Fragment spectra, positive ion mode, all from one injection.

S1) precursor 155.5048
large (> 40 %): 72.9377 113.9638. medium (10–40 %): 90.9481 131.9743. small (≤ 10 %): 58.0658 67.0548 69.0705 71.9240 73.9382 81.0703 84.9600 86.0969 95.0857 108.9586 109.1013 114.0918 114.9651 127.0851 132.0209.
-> Likely inorganic or metal-containing ion. RT 7.2 min.

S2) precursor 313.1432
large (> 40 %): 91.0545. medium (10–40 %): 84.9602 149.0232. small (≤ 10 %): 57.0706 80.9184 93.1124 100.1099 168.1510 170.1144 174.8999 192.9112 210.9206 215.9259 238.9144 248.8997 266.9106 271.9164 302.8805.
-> [M+H]+ of C19H20O4; probably Benzyl butyl phthalate, CCCCOC(=O)c1ccccc1C(=O)OCc1ccccc1 or a near isomer. Class: Benzene and substituted derivatives. This scan alone may not settle the call. RT 7.2 min.
Chance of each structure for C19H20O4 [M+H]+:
- Benzyl butyl phthalate, CCCCOC(=O)c1ccccc1C(=O)OCc1ccccc1 (0.88)
- none of these (0.12)
Peak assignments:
- 91.0545 = C7H7+
- 149.0232 = C8H5O3+ (C11H16O lost)

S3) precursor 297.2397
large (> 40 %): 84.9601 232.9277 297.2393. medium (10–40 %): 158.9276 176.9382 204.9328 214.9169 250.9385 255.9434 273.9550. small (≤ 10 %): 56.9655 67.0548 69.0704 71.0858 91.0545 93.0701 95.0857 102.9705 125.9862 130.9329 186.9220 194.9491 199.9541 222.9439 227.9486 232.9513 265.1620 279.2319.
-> Likely inorganic or metal-containing ion. RT 7.2 min.

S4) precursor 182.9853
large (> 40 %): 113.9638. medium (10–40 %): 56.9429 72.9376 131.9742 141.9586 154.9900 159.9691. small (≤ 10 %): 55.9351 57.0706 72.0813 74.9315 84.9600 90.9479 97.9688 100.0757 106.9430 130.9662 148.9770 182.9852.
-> Likely inorganic or metal-containing ion. RT 7.2 min.

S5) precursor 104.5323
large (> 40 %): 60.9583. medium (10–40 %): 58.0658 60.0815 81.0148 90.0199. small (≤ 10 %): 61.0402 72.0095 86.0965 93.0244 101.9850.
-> Formula: undetermined. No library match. RT 7.2 min.

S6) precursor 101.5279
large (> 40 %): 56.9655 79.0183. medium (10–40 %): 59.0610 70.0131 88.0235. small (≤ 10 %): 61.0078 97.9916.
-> Formula: undetermined. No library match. RT 7.2 min.

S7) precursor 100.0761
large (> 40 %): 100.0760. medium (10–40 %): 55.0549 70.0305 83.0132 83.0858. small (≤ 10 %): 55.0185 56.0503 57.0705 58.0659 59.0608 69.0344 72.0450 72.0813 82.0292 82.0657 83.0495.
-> Likely formula C5H9NO ([M+H]+, ion C5H10NO+). RT 7.2 min.
Peak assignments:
- 55.0185 = C3H3O+ (C2H7N lost)
- 55.0549 = C4H7+ (CH3NO lost)
- 56.0503 = C3H6N+ (C2H4O lost)
- 57.0705 = C4H9+ (HNCO lost)
- 58.0659 = C3H8N+ (C2H2O lost)
- 69.0344 = C4H5O+ (CH5N lost)
- 72.0450 = C3H6NO+ (C2H4 lost)
- 72.0813 = C4H10N+ (CO lost)
- 82.0657 = C5H8N+ (H2O lost)
- 83.0495 = C5H7O+ (NH3 lost)
- 100.0760 = precursor

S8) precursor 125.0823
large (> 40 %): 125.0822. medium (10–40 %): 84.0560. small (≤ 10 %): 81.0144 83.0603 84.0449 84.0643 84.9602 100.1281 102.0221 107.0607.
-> Fragments with one fitting formula: 84.0449 C4H6NO+, 83.0603 C4H7N2+. Possible markers: 84.0449 (glutamate or glutamine fragment). Formula: undetermined. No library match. RT 7.2 min.

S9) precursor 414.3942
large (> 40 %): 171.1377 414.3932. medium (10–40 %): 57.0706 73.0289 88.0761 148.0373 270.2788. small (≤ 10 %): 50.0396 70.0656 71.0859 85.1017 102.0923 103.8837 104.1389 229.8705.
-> Ion formula probably C25H52NO3+. RT 7.2 min.
Peak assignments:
- 57.0706 = C4H9+
- 70.0656 = C4H8N+
- 73.0289 = C3H5O2+
- 88.0761 = C4H10NO+
- 171.1377 = C10H19O2+
- 270.2788 = C17H36NO+ (C8H16O2 lost)
- 414.3932 = precursor

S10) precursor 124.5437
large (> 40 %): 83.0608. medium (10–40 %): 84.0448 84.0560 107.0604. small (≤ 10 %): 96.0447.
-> Formula: undetermined. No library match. RT 7.2 min.

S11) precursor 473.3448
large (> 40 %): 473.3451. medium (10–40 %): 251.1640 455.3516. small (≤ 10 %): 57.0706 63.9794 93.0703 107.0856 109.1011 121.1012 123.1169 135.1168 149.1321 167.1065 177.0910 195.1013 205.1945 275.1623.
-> Fragments with one fitting formula: 149.1321 C11H17+, 135.1168 C10H15+, 123.1169 C9H15+, 121.1012 C9H13+, 109.1011 C8H13+, 107.0856 C8H11+, 93.0703 C7H9+, 57.0706 C4H9+. Formula: undetermined. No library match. RT 7.3 min.

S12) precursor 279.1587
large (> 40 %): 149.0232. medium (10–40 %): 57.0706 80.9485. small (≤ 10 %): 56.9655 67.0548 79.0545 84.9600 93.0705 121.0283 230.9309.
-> Ranked ion formulas (unconfirmed): C16H23O4+, score 0.67. If right, neutral C16H22O4, [M+H]+. Under C16H23O4+: main product ions: 149.0232 C8H5O3+, 57.0706 C4H9+. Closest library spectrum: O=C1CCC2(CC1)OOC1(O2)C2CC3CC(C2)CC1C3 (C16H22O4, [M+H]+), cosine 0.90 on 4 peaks; too weak to name it. RT 7.3 min.

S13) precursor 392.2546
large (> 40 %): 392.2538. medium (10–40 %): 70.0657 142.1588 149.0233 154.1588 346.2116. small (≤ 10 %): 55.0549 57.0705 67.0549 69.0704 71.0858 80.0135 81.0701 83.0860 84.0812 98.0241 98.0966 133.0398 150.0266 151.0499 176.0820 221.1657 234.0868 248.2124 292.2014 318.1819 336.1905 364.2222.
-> Losses from the precursor: C2H4 to 364.2222, C2H6O to 346.2116. Fragments with one fitting formula: 154.1588 C10H20N+, 142.1588 C9H20N+, 98.0966 C6H12N+, 98.0241 C4H4NO2+, 84.0812 C5H10N+, 83.0860 C6H11+, 81.0701 C6H9+, 80.0135 C4H2NO+, 71.0858 C5H11+, 70.0657 C4H8N+, 69.0704 C5H9+, 67.0549 C5H7+, 57.0705 C4H9+, 55.0549 C4H7+. Possible markers: 84.0812 (lysine or pipecolate immonium), 70.0657 (proline immonium). Ranked ion formulas (unconfirmed): C21H34N3O4+, score 0.44. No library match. RT 7.3 min.

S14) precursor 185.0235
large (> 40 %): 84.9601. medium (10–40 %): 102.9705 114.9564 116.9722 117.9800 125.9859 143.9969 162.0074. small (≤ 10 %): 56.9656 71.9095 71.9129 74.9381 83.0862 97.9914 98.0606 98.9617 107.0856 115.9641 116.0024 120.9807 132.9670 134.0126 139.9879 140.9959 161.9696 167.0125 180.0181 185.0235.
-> Probably not a sample metabolite as such: calcium adduct ion, CaC5H9N2O3+. RT 7.3 min.

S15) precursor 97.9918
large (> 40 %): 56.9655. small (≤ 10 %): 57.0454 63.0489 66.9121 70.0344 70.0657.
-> Likely inorganic or metal-containing ion. RT 7.3 min.

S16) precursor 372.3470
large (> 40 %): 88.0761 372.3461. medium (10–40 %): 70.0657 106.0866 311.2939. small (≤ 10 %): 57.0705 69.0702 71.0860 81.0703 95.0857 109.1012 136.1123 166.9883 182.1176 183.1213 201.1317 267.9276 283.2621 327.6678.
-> Likely formula C22H45NO3 ([M+H]+, ion C22H46NO3+). Class: Fatty Acyls. RT 7.4 min.
Chance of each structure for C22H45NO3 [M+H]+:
- N,N-bis(2-hydroxyethyl)octadecanamide, CCCCCCCCCCCCCCCCCC(=O)N(CCO)CCO (0.30)
- 2-(2-hydroxyethylamino)ethyl octadecanoate, CCCCCCCCCCCCCCCCCC(=O)OCCNCCO (0.07)
- none of these (0.63)
Peak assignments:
- 57.0705 = C4H9+
- 70.0657 = C4H8N+
- 71.0860 = C5H11+
- 88.0761 = C4H10NO+
- 106.0866 = C4H12NO2+
- 311.2939 = C20H39O2+ (C2H7NO lost)
- 372.3461 = precursor

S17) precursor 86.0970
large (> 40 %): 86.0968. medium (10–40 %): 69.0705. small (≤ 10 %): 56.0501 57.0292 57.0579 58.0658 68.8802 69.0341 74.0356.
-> Likely formula C5H11N ([M+H]+, ion C5H12N+). RT 7.4 min.
Chance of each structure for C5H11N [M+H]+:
- pentan-2-imine, CCCC(C)=N (0.06)
- Piperidine, C1CCNCC1 (0.06)
- none of these (0.88)
Peak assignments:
- 56.0501 = C3H6N+ (C2H6 lost)
- 58.0658 = C3H8N+ (C2H4 lost)
- 69.0705 = C5H9+ (NH3 lost)
- 86.0968 = precursor

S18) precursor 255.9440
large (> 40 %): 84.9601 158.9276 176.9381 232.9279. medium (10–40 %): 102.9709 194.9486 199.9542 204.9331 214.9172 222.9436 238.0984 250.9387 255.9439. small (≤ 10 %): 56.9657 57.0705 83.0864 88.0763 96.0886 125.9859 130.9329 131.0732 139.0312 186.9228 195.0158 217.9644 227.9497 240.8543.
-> Likely inorganic or metal-containing ion. RT 7.4 min.

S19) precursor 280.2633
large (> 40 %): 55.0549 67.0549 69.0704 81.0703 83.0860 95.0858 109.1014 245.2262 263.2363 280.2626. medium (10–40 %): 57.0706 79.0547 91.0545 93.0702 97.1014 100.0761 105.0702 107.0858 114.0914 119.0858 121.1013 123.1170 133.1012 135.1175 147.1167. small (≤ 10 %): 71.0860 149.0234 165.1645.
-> Tentatively the lipid FA 18:2 amide (C18H33NO, [M+H]+). RT 7.4 min.
Peak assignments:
- 55.0549 = C4H7+
- 57.0706 = C4H9+
- 67.0549 = C5H7+
- 69.0704 = C5H9+
- 71.0860 = C5H11+
- 79.0547 = C6H7+
- 81.0703 = C6H9+ (C12H25NO lost)
- 83.0860 = C6H11+ (C12H23NO lost)
- 91.0545 = C7H7+ (C11H27NO lost)
- 93.0702 = C7H9+ (C11H25NO lost)
- 95.0858 = C7H11+ (C11H23NO lost)
- 97.1014 = C7H13+ (C11H21NO lost)
- 100.0761 = C5H10NO+ (C13H24 lost)
- 105.0702 = C8H9+ (C10H25NO lost)
- 107.0858 = C8H11+ (C10H23NO lost)
- 109.1014 = C8H13+ (C10H21NO lost)
- 114.0914 = C6H12NO+ (C12H22 lost)
- 119.0858 = C9H11+ (C9H23NO lost)
- 121.1013 = C9H13+ (C9H21NO lost)
- 123.1170 = C9H15+ (C9H19NO lost)
- 133.1012 = C10H13+ (C8H21NO lost)
- 135.1175 = C10H15+ (C8H19NO lost)
- 147.1167 = C11H15+ (C7H19NO lost)
- 165.1645 = C12H21+ (C6H13NO lost)
- 245.2262 = C18H29+ (H2O + NH3 lost)
- 263.2363 = C18H31O+ (NH3 lost)
- 280.2626 = precursor

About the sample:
Instrument: Q Exactive Plus
Extract: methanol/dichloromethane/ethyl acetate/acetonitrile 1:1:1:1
Material: backyard soil
State: CA
Method: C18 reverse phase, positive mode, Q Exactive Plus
Setting: city: Ladera Ranch
Title: Universtiy of Oklahoma USA soils 2019
Tags: soil, citizen science
MassIVE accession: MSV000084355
